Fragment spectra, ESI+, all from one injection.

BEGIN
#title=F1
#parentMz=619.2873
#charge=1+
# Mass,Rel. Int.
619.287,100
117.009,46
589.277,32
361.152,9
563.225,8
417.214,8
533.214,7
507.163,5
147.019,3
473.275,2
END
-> Mass differences fit CH2O to 589.277, C4H8 to 563.225. Observed at 34.2 min.

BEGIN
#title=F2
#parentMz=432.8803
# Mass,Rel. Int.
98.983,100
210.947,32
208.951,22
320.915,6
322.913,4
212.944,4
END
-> Likely inorganic or metal-containing ion. Confidence 0.80. Observed at 34.8 min.

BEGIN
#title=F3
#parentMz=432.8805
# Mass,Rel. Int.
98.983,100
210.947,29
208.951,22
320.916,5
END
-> Likely inorganic or metal-containing ion. Confidence 0.80. Observed at 35.9 min.

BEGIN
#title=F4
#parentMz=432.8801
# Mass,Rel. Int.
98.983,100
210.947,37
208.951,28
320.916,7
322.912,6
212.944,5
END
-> Likely inorganic or metal-containing ion. Confidence 0.80. Observed at 37.1 min.

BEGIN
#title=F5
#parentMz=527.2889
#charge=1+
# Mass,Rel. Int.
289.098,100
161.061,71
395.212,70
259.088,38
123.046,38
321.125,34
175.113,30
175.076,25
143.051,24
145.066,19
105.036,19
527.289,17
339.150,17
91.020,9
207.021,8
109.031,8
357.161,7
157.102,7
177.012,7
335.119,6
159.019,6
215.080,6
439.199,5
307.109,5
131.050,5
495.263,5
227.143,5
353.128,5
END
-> Ion formula probably C28H39N4O6+. This scan alone may not settle the call. Confidence 0.53. Observed at 37.4 min.
Fragment ions: 527.289 = C28H39N4O6+ (precursor); 395.212 = C27H27N2O+ (CH12N2O5 lost); 321.125 = C19H17N2O3+; 307.109 = C18H15N2O3+; 289.098 = C18H13N2O2+; 227.143 = C16H19O+; 215.080 = C12H11N2O2+; 175.113 = C12H15O+; 175.076 = C11H11O2+

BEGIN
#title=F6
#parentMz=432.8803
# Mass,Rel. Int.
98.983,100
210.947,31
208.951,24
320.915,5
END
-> Likely inorganic or metal-containing ion. Confidence 0.80. Observed at 39.5 min.

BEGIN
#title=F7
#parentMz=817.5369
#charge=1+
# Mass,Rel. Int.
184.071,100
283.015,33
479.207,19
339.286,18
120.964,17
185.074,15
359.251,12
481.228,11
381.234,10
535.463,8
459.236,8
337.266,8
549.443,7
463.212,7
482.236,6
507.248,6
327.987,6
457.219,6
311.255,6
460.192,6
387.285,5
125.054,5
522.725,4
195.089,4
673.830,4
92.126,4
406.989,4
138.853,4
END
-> Ion formula probably C42H78N2O11P+. This scan alone may not settle the call. Observed at 39.9 min.

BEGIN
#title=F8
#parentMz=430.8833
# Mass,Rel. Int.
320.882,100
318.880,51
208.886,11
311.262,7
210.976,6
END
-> Likely inorganic or metal-containing ion. This scan alone may not settle the call. Confidence 0.78. Observed at 40.0 min.

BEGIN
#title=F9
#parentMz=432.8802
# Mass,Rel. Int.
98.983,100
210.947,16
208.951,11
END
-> Likely inorganic or metal-containing ion. Confidence 0.80. Observed at 40.8 min.

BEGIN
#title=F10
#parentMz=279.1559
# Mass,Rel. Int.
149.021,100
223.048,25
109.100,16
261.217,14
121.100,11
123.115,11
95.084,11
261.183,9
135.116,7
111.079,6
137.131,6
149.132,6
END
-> Small ions: 149.132 C11H17+, 135.116 C10H15+, 109.100 C8H13+. Observed at 40.8 min.

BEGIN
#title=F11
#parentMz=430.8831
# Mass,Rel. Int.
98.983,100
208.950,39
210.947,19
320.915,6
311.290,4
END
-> Likely inorganic or metal-containing ion. Confidence 0.80. Observed at 41.1 min.

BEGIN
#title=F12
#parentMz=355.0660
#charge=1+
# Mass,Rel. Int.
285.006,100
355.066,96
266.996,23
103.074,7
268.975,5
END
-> Likely siloxane background ion. Confidence 0.95. Observed at 41.2 min.

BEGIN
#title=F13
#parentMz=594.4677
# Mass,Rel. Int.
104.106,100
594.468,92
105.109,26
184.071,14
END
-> Ion formula probably C32H67NO6P+. The selected precursor is its M+2 isotope peak. Observed at 42.5 min.

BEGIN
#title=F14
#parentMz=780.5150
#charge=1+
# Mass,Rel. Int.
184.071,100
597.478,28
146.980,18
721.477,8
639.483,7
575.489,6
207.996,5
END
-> Ion formula probably C43H75NO9P+. Observed at 42.9 min.

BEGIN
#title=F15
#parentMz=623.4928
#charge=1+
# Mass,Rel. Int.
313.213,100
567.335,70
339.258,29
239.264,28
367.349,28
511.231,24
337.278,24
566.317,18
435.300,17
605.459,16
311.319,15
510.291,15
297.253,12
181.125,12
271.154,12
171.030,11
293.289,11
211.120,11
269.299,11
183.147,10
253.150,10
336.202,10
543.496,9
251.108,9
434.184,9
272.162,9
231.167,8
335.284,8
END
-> No confident match or formula. Observed at 43.7 min.

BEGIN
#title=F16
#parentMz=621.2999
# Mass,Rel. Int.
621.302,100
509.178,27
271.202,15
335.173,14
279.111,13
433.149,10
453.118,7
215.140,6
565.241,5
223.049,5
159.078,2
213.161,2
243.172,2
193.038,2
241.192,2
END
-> Tentative formulas, best first: C27H51NaO12P+ 0.15. Observed at 44.4 min.

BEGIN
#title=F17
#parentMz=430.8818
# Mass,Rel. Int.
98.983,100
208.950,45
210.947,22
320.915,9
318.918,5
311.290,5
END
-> Likely inorganic or metal-containing ion. Confidence 0.80. Observed at 45.9 min.

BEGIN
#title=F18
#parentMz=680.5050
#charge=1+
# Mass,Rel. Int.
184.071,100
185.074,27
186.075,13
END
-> Likely inorganic or metal-containing ion. This scan alone may not settle the call. Confidence 0.78. Observed at 46.5 min.

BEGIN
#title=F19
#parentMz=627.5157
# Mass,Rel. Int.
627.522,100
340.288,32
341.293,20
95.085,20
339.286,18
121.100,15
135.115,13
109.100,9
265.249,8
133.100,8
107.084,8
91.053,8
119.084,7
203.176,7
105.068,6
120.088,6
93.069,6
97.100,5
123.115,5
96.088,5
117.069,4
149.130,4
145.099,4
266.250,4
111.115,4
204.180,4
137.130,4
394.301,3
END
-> Small ions: 97.100 C7H13+. Observed at 47.1 min.

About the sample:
Sample origin: Homo sapiens
Instrument: LTQ Orbitrap Velos
Preparation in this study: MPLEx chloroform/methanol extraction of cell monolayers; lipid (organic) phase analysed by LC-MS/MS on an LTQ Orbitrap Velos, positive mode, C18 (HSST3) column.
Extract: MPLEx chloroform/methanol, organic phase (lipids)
Material: cultured lung cells, lipid extract
Time: 24 h
Strain: Calu-3
Treatment: mock infection
Method: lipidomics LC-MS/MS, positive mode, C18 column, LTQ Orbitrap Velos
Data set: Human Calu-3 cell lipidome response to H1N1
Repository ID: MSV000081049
